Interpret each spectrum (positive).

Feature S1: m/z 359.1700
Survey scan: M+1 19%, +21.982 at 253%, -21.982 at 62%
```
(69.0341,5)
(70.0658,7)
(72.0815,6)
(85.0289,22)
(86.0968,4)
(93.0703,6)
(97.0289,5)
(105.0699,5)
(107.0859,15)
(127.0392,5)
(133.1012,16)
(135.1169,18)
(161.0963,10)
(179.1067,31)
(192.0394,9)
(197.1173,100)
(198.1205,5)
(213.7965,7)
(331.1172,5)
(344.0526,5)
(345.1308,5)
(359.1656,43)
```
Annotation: [M+H]+ of C17H26O8; a weak lead is CC1(C)CC(OC2OC(CO)C(O)C(O)C2O)CC2(C)OC(=O)C=C12 or something close to it. Likely class: Organooxygen compounds. (p = 0.59). Retention time: 5.4 min. Collision energy 40.
Peak assignments: 197.1173 C11H17O3+ (loss of C6H10O5); 179.1067 C11H15O2+ (loss of C6H12O6); 161.0963 C11H13O+ (loss of C6H14O7); 135.1169 C10H15+; 133.1012 C10H13+; 127.0392 C6H7O3+; 107.0859 C8H11+; 105.0699 C8H9+; 97.0289 C5H5O2+; 93.0703 C7H9+; 85.0289 C4H5O2+; 69.0341 C4H5O+
Candidates for C17H26O8 [M+H]+, with the chance of each: CC1(C)CC(OC2OC(CO)C(O)C(O)C2O)CC2(C)OC(=O)C=C12, p=0.59; not listed, p=0.41

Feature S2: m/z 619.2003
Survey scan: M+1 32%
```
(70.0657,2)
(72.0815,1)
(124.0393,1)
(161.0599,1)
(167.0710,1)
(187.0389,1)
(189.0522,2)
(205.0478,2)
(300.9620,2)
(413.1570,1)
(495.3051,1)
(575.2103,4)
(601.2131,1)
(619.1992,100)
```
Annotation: Mass differences fit CO2 to 575.2103. Small ions: 72.0815 C4H10N+, 70.0657 C4H8N+. Often a marker: 70.0657 (proline immonium); isomers are possible. No formula scored well. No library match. Retention time: 5.4 min. Collision energy 40.

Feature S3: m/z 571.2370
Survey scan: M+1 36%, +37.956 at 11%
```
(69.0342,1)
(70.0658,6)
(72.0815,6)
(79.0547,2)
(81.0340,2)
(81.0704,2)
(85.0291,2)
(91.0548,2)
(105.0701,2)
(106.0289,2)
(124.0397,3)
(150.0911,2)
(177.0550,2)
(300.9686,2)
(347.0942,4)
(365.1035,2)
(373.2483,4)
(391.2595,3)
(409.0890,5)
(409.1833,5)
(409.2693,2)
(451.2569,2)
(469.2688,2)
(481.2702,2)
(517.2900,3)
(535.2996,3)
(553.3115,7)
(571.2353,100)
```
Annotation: Small ions: 124.0397 C6H6NO2+, 105.0701 C8H9+, 91.0548 C7H7+, 85.0291 C4H5O2+, 81.0704 C6H9+, 81.0340 C5H5O+, 79.0547 C6H7+, 72.0815 C4H10N+, 70.0658 C4H8N+, 69.0342 C4H5O+. Often a marker: 91.0548 (benzyl or tropylium), 70.0658 (proline immonium); isomers are possible. No formula scored well. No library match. Retention time: 5.4 min. Collision energy 40.

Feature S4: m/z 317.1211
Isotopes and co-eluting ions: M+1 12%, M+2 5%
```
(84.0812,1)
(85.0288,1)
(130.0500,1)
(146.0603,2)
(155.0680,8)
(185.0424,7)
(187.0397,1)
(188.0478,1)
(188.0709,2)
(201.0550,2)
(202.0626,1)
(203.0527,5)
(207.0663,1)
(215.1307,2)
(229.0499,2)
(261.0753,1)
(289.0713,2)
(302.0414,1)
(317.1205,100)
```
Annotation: Tentative composition C12H22NaO8+. (p = 0.51). Retention time: 5.4 min. Collision energy 40.
Peak assignments: 317.1205 precursor; 207.0663 C11H11O4+ (loss of CH11NaO4); 203.0527 C6H12NaO6+ (loss of C6H10O2); 185.0424 C6H10NaO5+ (loss of C6H12O3); 155.0680 C6H12NaO3+ (loss of C6H10O5); 85.0288 C4H5O2+

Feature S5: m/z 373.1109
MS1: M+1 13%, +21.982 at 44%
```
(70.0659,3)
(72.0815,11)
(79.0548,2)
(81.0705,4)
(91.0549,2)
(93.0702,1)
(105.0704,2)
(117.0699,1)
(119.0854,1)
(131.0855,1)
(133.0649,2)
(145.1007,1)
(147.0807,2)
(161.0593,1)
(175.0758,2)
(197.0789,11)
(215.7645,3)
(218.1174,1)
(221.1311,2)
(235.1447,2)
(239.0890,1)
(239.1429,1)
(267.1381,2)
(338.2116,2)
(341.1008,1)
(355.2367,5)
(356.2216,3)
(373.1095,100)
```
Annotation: Mass differences fit C6H8O6 to 197.0789. Small ions: 131.0855 C10H11+, 119.0854 C9H11+, 117.0699 C9H9+, 105.0704 C8H9+, 93.0702 C7H9+, 91.0549 C7H7+, 81.0705 C6H9+, 79.0548 C6H7+, 72.0815 C4H10N+, 70.0659 C4H8N+. Often a marker: 70.0659 (proline immonium); isomers are possible. No formula scored well. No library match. Retention time: 5.4 min. Collision energy 40.

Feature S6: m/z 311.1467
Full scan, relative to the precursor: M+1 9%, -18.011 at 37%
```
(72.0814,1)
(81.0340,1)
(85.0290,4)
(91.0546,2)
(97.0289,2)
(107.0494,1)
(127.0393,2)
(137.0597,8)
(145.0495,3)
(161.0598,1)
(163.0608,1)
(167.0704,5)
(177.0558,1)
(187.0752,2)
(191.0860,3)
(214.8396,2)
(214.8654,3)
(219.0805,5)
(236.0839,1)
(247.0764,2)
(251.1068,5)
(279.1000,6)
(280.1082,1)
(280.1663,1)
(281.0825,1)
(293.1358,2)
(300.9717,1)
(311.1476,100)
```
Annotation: Mass differences fit H2O to 293.1358. Small ions: 127.0393 C6H7O3+, 107.0494 C7H7O+, 97.0289 C5H5O2+, 91.0546 C7H7+, 85.0290 C4H5O2+, 81.0340 C5H5O+, 72.0814 C4H10N+. Often a marker: 91.0546 (benzyl or tropylium); isomers are possible. No formula scored well. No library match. Retention time: 5.4 min. Collision energy 40.

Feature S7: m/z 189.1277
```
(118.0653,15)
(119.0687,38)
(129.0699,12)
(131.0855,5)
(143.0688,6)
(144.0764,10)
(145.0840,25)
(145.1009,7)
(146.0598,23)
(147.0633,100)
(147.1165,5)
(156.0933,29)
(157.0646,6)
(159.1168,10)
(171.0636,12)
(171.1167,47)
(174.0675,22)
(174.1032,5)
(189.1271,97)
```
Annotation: Composition C13H17O+; not identified further. This scan alone may not settle the call. The spectrum may be mixed. Retention time: 5.4 min. Collision energy 40.

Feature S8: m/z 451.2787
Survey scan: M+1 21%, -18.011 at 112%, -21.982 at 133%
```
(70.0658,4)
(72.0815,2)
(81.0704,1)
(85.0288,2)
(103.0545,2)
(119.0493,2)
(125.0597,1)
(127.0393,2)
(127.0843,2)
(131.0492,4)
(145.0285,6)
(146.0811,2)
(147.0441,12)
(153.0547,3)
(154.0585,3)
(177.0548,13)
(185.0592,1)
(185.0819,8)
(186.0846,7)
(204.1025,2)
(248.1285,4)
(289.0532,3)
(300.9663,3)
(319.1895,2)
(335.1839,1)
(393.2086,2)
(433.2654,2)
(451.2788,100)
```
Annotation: Small ions: 146.0811 C6H12NO3+, 127.0393 C6H7O3+, 103.0545 C8H7+, 85.0288 C4H5O2+, 81.0704 C6H9+, 72.0815 C4H10N+, 70.0658 C4H8N+. Often a marker: 70.0658 (proline immonium); isomers are possible. No formula scored well. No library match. Retention time: 5.4 min. Collision energy 40.

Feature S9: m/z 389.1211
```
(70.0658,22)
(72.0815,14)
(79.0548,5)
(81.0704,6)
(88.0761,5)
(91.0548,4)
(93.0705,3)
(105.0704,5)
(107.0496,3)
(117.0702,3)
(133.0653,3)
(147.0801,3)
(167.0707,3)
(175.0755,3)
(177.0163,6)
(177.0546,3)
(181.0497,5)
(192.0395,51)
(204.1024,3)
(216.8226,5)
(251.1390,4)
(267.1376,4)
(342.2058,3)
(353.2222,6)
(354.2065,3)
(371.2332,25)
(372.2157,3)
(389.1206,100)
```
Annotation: Small ions: 117.0702 C9H9+, 107.0496 C7H7O+, 105.0704 C8H9+, 93.0705 C7H9+, 91.0548 C7H7+, 88.0761 C4H10NO+, 81.0704 C6H9+, 79.0548 C6H7+, 72.0815 C4H10N+, 70.0658 C4H8N+. Often a marker: 70.0658 (proline immonium); isomers are possible. No formula scored well. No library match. The spectrum may be mixed. Retention time: 5.4 min. Collision energy 40.

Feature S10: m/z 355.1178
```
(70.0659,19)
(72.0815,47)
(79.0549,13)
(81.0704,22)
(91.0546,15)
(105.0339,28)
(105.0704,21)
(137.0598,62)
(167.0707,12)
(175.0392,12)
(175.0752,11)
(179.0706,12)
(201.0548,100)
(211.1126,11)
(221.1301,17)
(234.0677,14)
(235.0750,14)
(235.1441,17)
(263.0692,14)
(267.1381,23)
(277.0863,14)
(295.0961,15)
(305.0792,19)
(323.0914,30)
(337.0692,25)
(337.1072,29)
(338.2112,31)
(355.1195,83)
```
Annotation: Small ions: 105.0704 C8H9+, 91.0546 C7H7+, 81.0704 C6H9+, 79.0549 C6H7+, 72.0815 C4H10N+, 70.0659 C4H8N+. Often a marker: 70.0659 (proline immonium); isomers are possible. No formula scored well. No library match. The spectrum may be mixed. Retention time: 5.4 min. Collision energy 40.

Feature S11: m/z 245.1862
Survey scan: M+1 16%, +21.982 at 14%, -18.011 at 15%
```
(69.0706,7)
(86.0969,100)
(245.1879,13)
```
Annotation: [M+H]+ of C12H24N2O3; a weak lead is H-Leu-Ile-OH, CCC(C)C(NC(=O)C(N)CC(C)C)C(=O)O or something close to it. Likely class: Carboxylic acids and derivatives. (p = 0.52). Retention time: 5.4 min. Collision energy 40.
Peak assignments: 245.1879 precursor; 86.0969 C5H12N+ (loss of C7H13NO3); 69.0706 C5H9+ (loss of C7H16N2O3)
Candidates for C12H24N2O3 [M+H]+, with the chance of each: Isoleucylisoleucine, CCC(C)C(N)C(=O)NC(C(=O)O)C(C)CC, p=0.06; Leucylleucine, CC(C)CC(N)C(=O)NC(CC(C)C)C(=O)O, p=0.05; H-Leu-Ile-OH, CCC(C)C(NC(=O)C(N)CC(C)C)C(=O)O, p=0.05; H-Ile-Leu-OH, CCC(C)C(N)C(=O)NC(CC(C)C)C(=O)O, p=0.04; not listed, p=0.80

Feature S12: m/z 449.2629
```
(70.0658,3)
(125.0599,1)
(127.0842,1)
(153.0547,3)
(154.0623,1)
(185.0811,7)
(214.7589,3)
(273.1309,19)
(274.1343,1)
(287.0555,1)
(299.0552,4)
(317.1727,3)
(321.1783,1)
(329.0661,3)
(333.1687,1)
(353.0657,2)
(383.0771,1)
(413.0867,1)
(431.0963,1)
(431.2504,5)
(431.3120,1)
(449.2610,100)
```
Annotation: Likely formula C22H38N2O6 ([M+Na]+, ion C22H38N2NaO6+). This ion alone may not settle the call. (p = 0.72) The spectrum may be mixed. Retention time: 5.4 min. Collision energy 40.
Peak assignments: 449.2610 precursor; 333.1687 C17H26NaO5+ (loss of C5H12N2O); 321.1783 C15H26N2NaO4+ (loss of C7H12O2); 273.1309 C11H22NaO6+ (loss of C11H16N2); 185.0811 C9H13O4+; 154.0623 C9H9NNa+; 153.0547 C8H9O3+; 127.0842 C4H12N2NaO+; 125.0599 C7H9O2+; 70.0658 C4H8N+

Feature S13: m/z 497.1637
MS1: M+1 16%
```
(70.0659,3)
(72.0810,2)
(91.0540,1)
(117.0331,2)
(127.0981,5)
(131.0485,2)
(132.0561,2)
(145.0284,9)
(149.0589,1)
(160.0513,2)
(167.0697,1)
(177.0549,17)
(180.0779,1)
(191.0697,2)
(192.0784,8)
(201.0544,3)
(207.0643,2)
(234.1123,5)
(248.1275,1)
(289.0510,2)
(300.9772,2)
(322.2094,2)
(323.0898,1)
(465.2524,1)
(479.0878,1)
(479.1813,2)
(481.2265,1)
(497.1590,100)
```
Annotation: Small ions: 132.0561 C7H6N3+, 127.0981 C5H11N4+, 91.0540 C7H7+, 72.0810 C4H10N+, 70.0659 C4H8N+. Often a marker: 70.0659 (proline immonium); isomers are possible. No formula scored well. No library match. Retention time: 5.4 min. Collision energy 40.

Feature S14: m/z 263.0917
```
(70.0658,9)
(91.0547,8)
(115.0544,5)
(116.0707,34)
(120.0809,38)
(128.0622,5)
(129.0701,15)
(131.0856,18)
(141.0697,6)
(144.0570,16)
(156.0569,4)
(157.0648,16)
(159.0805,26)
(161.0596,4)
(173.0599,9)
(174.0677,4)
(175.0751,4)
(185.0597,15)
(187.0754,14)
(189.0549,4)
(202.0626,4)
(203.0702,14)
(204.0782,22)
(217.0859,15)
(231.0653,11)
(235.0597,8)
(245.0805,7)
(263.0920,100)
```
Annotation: Mass differences fit CH2O2 to 217.0859, C2H4O2 to 203.0702. Small ions: 141.0697 C11H9+, 131.0856 C10H11+, 129.0701 C10H9+, 120.0809 C8H10N+, 116.0707 C5H10NO2+, 115.0544 C9H7+, 91.0547 C7H7+, 70.0658 C4H8N+. Often a marker: 120.0809 (phenylalanine immonium), 91.0547 (benzyl or tropylium), 70.0658 (proline immonium); isomers are possible. No formula scored well. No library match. The spectrum may be mixed. Retention time: 5.4 min. Collision energy 40.

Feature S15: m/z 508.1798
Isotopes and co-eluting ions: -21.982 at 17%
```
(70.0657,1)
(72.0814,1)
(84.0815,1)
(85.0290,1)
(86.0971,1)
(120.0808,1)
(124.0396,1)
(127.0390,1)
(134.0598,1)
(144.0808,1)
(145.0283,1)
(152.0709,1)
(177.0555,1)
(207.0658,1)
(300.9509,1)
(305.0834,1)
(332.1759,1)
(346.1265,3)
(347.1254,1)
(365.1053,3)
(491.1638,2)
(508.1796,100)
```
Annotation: Likely formula C22H31NO11 ([M+Na]+, ion C22H31NNaO11+). This scan alone may not settle the call. (p = 0.91). Retention time: 5.4 min. Collision energy 40.
Peak assignments: 508.1796 precursor; 365.1053 C12H22NaO11+ (loss of C10H9N); 346.1265 C16H21NNaO6+ (loss of C6H10O5); 207.0658 C11H11O4+; 177.0555 C10H9O3+; 152.0709 C8H10NO2+; 145.0283 C9H5O2+; 144.0808 C10H10N+; 134.0598 C8H8NO+; 127.0390 C6H7O3+; 124.0396 C6H6NO2+; 120.0808 C8H10N+; 86.0971 C5H12N+; 85.0290 C4H5O2+; 84.0815 C5H10N+; 72.0814 C4H10N+; 70.0657 C4H8N+
Candidates for C22H31NO11 [M+Na]+, with the chance of each: OCC1OC(OCC2OC(OCCc3c[nH]c4ccccc34)C(O)C(O)C2O)C(O)C(O)C1O (in silico), p=0.13; not listed, p=0.87

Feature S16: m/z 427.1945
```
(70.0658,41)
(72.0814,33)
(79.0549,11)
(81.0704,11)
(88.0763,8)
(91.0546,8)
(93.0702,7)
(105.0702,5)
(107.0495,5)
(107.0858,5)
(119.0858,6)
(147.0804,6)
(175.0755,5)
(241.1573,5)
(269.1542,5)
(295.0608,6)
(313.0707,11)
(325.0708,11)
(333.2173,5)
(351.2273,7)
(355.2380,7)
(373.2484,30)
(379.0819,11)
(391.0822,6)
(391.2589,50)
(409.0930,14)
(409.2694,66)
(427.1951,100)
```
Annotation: Small ions: 119.0858 C9H11+, 107.0858 C8H11+, 107.0495 C7H7O+, 105.0702 C8H9+, 93.0702 C7H9+, 91.0546 C7H7+, 88.0763 C4H10NO+, 81.0704 C6H9+, 79.0549 C6H7+, 72.0814 C4H10N+, 70.0658 C4H8N+. Often a marker: 70.0658 (proline immonium); isomers are possible. No formula scored well. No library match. The spectrum may be mixed. Retention time: 5.4 min. Collision energy 40.

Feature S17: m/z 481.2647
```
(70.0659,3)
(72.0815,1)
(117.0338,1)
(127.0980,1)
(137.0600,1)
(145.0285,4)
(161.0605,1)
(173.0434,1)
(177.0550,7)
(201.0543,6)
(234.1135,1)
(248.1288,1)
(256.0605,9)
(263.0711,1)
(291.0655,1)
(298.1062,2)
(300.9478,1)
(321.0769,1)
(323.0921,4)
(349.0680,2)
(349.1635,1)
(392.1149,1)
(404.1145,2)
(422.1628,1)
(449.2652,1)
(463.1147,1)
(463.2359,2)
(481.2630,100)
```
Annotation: Small ions: 127.0980 C5H11N4+, 72.0815 C4H10N+, 70.0659 C4H8N+. Often a marker: 70.0659 (proline immonium); isomers are possible. No formula scored well. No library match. The spectrum may be mixed. Retention time: 5.4 min. Collision energy 40.

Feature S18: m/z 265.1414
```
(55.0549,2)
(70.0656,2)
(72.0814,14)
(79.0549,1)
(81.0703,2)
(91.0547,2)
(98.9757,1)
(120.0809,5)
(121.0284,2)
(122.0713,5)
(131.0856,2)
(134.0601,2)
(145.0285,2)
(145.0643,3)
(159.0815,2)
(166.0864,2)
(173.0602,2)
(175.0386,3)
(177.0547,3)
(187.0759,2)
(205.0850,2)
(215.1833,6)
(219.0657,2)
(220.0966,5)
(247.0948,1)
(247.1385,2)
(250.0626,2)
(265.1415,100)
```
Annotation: Small ions: 122.0713 C6H8N3+, 120.0809 C8H10N+, 81.0703 C6H9+, 79.0549 C6H7+, 72.0814 C4H10N+, 70.0656 C4H8N+, 55.0549 C4H7+. Often a marker: 120.0809 (phenylalanine immonium); isomers are possible. No formula scored well. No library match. The spectrum may be mixed. Retention time: 5.4 min. Collision energy 40.

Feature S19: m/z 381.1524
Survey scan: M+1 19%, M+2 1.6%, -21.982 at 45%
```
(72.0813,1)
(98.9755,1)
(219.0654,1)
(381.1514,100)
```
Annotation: Composition C17H26NaO8+; not identified further. This ion alone may not settle the call. Retention time: 5.4 min. Collision energy 40.

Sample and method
Organism or sample type: Triticum aestivum
Acquired on: Thermo Q Exactive HF-X Orbitrap
Material: grain
Extract: 80% methanol
Strain: Zhoumai 22
Method: positive polarity, C18
Run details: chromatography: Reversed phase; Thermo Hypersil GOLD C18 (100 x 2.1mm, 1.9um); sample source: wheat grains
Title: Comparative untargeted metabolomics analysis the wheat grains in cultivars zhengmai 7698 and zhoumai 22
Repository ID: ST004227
